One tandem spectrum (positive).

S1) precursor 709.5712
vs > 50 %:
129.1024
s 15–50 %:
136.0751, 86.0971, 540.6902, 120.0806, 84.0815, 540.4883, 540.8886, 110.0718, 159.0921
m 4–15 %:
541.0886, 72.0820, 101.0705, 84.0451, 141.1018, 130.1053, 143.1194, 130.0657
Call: Small ions: 130.0657 C9H8N+, 101.0705 C4H9N2O+, 86.0971 C5H12N+, 84.0815 C5H10N+, 84.0451 C4H6NO+. Commonly read as 86.0971 (leucine or isoleucine immonium), 84.0815 (lysine or pipecolate immonium), though other structures fit. It comes off at 252 s.

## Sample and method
Organism: Homo sapiens
Acquired on: impact
Sample metadata: clinical group: inflammatory bowel disease; material: intestinal biopsy
Accession: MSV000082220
